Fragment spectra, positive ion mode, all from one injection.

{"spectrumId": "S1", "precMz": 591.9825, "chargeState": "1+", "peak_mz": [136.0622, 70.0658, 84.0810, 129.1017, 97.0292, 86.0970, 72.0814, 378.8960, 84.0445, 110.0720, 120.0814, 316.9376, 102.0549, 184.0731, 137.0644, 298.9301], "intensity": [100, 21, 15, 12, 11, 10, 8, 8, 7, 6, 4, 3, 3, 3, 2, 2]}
Low-mass fragments fit 136.0622 C5H6N5+, 110.0720 C5H8N3+, 97.0292 C5H5O2+, 86.0970 C5H12N+, 84.0810 C5H10N+, 84.0445 C4H6NO+, 72.0814 C4H10N+, 70.0658 C4H8N+. Formula: undetermined. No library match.

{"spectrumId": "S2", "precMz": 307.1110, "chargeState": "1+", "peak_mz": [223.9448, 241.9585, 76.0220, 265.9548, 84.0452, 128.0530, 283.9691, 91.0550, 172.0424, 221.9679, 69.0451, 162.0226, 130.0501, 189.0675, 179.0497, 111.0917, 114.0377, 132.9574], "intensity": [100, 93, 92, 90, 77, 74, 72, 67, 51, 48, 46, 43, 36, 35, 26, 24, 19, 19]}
Low-mass fragments fit 130.0501 C5H8NO3+, 111.0917 C6H11N2+, 91.0550 C7H7+, 84.0452 C4H6NO+, 69.0451 C3H5N2+. Formula: undetermined. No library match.

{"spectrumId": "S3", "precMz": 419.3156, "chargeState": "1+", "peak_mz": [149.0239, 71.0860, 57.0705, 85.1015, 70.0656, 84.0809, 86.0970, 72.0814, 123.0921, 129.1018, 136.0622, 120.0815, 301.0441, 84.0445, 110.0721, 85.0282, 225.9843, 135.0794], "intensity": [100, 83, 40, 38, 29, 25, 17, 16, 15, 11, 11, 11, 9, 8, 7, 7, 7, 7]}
Low-mass fragments fit 136.0622 C5H6N5+, 123.0921 C7H11N2+, 120.0815 C8H10N+, 110.0721 C5H8N3+, 86.0970 C5H12N+, 85.1015 C6H13+, 85.0282 C4H5O2+, 84.0809 C5H10N+, 84.0445 C4H6NO+, 72.0814 C4H10N+, 71.0860 C5H11+, 70.0656 C4H8N+, 57.0705 C4H9+. Formula: undetermined. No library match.

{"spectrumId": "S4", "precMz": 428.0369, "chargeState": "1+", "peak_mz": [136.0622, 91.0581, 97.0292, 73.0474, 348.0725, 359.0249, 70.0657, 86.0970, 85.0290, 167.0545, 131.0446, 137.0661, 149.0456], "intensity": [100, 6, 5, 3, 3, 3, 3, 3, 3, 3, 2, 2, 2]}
Likely Adenosine 5'-diphosphate, Nc1ncnc2c1ncn2C1OC(COP(=O)(O)OP(=O)(O)O)C(O)C1O or a close isomer (C10H15N5O10P2, [M+H]+). Class: Purine nucleotides. (p = 0.74).
Peak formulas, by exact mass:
  97.0292 C5H5O2+
  136.0622 C5H6N5+
Chance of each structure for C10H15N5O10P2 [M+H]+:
  0.36 Adenosine 5'-diphosphate, Nc1ncnc2c1ncn2C1OC(COP(=O)(O)OP(=O)(O)O)C(O)C1O
  0.06 Adenosine 3',5'-diphosphate, Nc1ncnc2c1ncn2C1OC(COP(=O)(O)O)C(OP(=O)(O)O)C1O
  0.58 not listed

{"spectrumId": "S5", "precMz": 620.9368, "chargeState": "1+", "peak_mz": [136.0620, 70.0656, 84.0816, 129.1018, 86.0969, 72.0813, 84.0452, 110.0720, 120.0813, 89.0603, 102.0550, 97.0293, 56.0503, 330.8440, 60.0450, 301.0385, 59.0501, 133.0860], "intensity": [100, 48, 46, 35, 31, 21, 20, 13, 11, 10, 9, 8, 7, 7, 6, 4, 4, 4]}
Low-mass fragments fit 136.0620 C5H6N5+, 120.0813 C8H10N+, 110.0720 C5H8N3+, 102.0550 C4H8NO2+, 97.0293 C5H5O2+, 89.0603 C4H9O2+, 86.0969 C5H12N+, 84.0816 C5H10N+, 84.0452 C4H6NO+, 72.0813 C4H10N+, 70.0656 C4H8N+, 60.0450 C2H6NO+, 56.0503 C3H6N+. Formula: undetermined. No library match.

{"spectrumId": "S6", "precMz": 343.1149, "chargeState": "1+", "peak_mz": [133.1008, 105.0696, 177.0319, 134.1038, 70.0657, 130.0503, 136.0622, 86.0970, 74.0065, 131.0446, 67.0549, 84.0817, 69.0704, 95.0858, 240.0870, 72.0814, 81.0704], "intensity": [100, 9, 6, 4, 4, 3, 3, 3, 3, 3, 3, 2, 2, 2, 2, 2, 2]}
Tentative composition C17H20NaO6+. (p = 0.51).
Peak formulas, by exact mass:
  105.0696 C8H9+
  133.1008 C10H13+
  177.0319 C11H6NaO+

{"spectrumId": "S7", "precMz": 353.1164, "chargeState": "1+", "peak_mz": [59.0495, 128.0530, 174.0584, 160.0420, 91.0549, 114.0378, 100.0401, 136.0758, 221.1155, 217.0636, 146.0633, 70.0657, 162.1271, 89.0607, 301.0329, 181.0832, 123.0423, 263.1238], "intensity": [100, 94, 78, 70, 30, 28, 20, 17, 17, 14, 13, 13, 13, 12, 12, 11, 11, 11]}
[M+H]+ of C16H20N2O5S; a weak lead is Benzylpenicilloic acid, CC1(C)SC(C(NC(=O)Cc2ccccc2)C(=O)O)NC1C(=O)O or something close to it. (p = 0.50).
Peak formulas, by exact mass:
  59.0495 C3H7O+
  70.0657 C4H8N+
  89.0607 C4H9O2+
  91.0549 C7H7+
  100.0401 C4H6NO2+
  114.0378 C5H8NS+
  128.0530 C6H10NS+
  136.0758 C8H10NO+
  146.0633 C6H12NOS+
  174.0584 C7H12NO2S+
  181.0832 C5H13N2O5+
Chance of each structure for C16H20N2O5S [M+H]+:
  0.32 Benzylpenicilloic acid, CC1(C)SC(C(NC(=O)Cc2ccccc2)C(=O)O)NC1C(=O)O
  0.04 CC1(C)C(C(=O)O)N2C(=O)C(NC(=O)Cc3ccccc3)C2[SH]1O
  0.64 not listed

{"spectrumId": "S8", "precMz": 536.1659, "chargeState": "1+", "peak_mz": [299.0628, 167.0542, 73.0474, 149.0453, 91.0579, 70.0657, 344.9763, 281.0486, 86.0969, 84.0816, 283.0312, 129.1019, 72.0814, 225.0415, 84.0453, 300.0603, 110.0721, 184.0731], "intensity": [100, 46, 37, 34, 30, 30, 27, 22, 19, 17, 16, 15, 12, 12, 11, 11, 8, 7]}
Low-mass fragments fit 149.0453 C5H9O5+, 110.0721 C5H8N3+, 86.0969 C5H12N+, 84.0816 C5H10N+, 84.0453 C4H6NO+, 72.0814 C4H10N+, 70.0657 C4H8N+. Formula: undetermined. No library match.

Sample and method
Organism listed for the study: Rattus norvegicus
Acquired on: Thermo Q Exactive HF-X Orbitrap
Run details: method: positive ion mode, reversed phase HSS T3; chromatography: Reversed phase; ACQUITY UPLC HSS T3 (100 x 2.1mm,1.8um); material: Rat H9C2 cell line
Study: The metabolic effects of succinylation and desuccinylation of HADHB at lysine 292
